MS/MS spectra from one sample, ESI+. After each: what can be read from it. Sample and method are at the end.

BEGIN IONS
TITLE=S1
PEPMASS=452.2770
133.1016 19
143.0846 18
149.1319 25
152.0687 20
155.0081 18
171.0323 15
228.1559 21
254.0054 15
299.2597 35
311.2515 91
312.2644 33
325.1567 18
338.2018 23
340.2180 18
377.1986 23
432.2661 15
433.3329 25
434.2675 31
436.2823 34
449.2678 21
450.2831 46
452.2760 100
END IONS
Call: The ion is C21H43NO7P+. A better scan would help confirm this. Retention 6.9 min.

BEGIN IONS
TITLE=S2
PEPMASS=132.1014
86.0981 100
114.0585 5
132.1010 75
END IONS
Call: The ion is C6H14NO2+. A better scan would help confirm this. Retention 6.9 min.

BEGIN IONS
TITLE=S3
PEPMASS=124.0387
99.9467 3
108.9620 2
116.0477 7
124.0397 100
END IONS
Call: Tentative composition C6H6NO2+. Retention 6.9 min.

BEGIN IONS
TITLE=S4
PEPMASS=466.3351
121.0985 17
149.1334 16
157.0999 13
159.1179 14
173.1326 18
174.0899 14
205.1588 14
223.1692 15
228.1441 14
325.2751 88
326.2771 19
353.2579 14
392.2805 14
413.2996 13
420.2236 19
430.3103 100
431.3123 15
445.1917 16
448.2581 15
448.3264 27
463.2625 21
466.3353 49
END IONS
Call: Tentative composition C27H48NO3S+. A better scan would help confirm this. Retention 7.0 min.

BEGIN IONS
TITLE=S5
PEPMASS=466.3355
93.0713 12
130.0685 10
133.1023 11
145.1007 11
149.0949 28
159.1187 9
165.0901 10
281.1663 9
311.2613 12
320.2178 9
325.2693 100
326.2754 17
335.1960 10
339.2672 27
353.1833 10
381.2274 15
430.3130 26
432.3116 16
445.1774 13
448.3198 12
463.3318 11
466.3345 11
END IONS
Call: Tentative composition C27H48NO3S+. A better scan would help confirm this. Retention 7.0 min.

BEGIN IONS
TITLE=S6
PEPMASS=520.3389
81.0700 1
86.0973 2
124.9993 6 C2H6O4P+
126.0182 1
177.1234 2
184.0205 1
184.0722 100 C5H15NO4P+
185.0739 8
232.1353 1
337.2720 3
485.3228 3
489.3474 1
499.3085 1
501.3204 1
502.3271 2
503.3119 2
504.3236 1
517.3318 5
518.3192 4
520.3378 66 precursor
END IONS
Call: Likely the lipid LPC 18:2 (C26H50NO7P, [M+H]+). Estimated probability 0.83. Retention 7.0 min.

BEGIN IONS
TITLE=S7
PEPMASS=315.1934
81.0749 5
93.0699 9 C7H9+
109.1025 6
132.0879 8
145.0642 8 C10H9O+ (loss of C10H18O2)
147.1145 10
158.9237 6
164.0630 5
165.0744 7
187.1100 65 C13H15O+ (loss of C7H12O2)
199.1126 6
200.1125 6
215.1147 8
243.2062 13
272.2067 6
283.1189 7
292.2029 6
295.1280 9
297.2564 7
299.1996 6
313.1832 6
315.1933 100 precursor
END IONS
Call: C20H27O3+; most likely C20H26O3 as [M+H]+. No structure assigned. Estimated probability 0.83. Retention 7.1 min.
Structure candidates for C20H26O3 [M+H]+, most likely first: CC(C)c1ccc2c(c1)C(=O)CC1C(C)(C(=O)O)CCCC21C 0.37; Cc1cc(C)c(C2C(=O)CC(CC3CCOC3C)C2=O)c(C)c1 0.03; none of these 0.60

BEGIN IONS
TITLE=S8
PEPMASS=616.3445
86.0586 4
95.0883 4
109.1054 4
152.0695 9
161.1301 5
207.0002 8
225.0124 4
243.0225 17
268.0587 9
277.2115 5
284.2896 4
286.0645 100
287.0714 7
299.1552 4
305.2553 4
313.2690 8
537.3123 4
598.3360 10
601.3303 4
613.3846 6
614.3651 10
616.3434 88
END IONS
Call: C27H55NO12P+; most likely C27H54NO12P as [M+H]+. No structure assigned. Retention 7.1 min.

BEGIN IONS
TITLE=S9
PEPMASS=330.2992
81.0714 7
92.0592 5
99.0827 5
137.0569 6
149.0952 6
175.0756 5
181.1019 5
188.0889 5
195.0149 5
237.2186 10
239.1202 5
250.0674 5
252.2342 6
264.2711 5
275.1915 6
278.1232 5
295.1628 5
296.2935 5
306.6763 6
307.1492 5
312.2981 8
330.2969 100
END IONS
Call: Tentative composition C19H40NO3+. Retention 7.1 min.

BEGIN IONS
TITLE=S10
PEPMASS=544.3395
86.0963 2
95.0881 2
106.0503 2
125.0015 7
133.0952 2
184.0716 100 C5H15NO4P+
185.0750 6
265.0862 1
283.7913 2
337.1414 2
461.3618 1
483.2455 2
489.2927 2
489.3631 2
498.4925 2
505.3531 2
509.2387 1
524.3347 1
541.2687 3
541.3453 1
542.3235 4
544.3350 45 precursor
END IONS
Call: Tentatively the lipid LPC 20:4 (C28H50NO7P, [M+H]+). Estimated probability 0.51. Retention 7.1 min.

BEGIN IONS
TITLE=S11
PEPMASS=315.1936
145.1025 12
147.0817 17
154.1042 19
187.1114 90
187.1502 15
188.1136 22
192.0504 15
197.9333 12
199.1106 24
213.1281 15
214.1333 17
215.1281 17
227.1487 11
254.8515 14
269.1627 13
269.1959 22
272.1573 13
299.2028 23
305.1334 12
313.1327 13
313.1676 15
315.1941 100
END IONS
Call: Likely CC(C)c1ccc2c(c1)C(=O)CC1C(C)(C(=O)O)CCCC21C or a close isomer (C20H26O3, [M+H]+). Retention 7.1 min.

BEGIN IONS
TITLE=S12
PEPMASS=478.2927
81.0683 5 C6H9+
95.0873 4
121.1011 4 C9H13+
149.0967 10
149.1333 8
165.0860 6
184.0726 6 C5H15NO4P+
188.1166 4
189.1690 3
211.2078 4
223.1697 4 C14H23O2+
263.2403 4
306.2775 5 C20H36NO+ (loss of C3H9O6P)
319.2622 4 C21H35O2+ (loss of C2H10NO5P)
325.2676 6
337.2703 58 C21H37O3+ (loss of C2H8NO4P)
338.2737 16
417.2382 8 C21H38O6P+ (loss of C2H7NO)
425.2911 4
460.2777 26 C23H43NO6P+ (loss of H2O)
476.3138 6
478.2917 100 precursor
END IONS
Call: Tentative composition C23H45NO7P+. Likely class: Glycerophospholipids. Estimated probability 0.87. Retention 7.2 min.

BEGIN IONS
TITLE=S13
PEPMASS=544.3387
104.1070 16 C5H14NO+
120.0865 2
125.0009 5
146.9782 3
147.1194 2
163.1480 2
167.1188 2
184.0716 100 C5H15NO4P+
185.0750 5
258.1055 2
323.1702 2
337.2700 3
338.2792 2
483.2466 23
484.2495 7
485.2487 2
508.0110 2
520.3374 2
526.3257 3
541.3338 3
542.3207 36
544.3399 53 precursor
END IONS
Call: Likely the lipid LPC 20:4 (C28H50NO7P, [M+H]+). Estimated probability 0.71. Retention 7.2 min.

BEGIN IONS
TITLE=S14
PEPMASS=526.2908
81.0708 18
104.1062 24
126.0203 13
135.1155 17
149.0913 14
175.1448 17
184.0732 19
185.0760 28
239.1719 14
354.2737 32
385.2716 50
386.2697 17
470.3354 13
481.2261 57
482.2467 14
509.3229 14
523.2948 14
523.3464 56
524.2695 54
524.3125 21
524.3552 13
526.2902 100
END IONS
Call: The ion is C27H45NO7P+. A better scan would help confirm this. Retention 7.2 min.

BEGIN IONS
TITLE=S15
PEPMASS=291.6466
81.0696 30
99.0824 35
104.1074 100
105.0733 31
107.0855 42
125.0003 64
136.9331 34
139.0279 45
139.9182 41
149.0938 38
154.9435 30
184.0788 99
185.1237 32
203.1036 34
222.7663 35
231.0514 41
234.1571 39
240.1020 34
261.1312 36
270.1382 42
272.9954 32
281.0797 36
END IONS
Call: By mass alone: 81.0696 C6H9+. No confident formula. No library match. Retention 7.2 min.

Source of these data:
Organism or sample type: Mus musculus
Instrument: maXis
Study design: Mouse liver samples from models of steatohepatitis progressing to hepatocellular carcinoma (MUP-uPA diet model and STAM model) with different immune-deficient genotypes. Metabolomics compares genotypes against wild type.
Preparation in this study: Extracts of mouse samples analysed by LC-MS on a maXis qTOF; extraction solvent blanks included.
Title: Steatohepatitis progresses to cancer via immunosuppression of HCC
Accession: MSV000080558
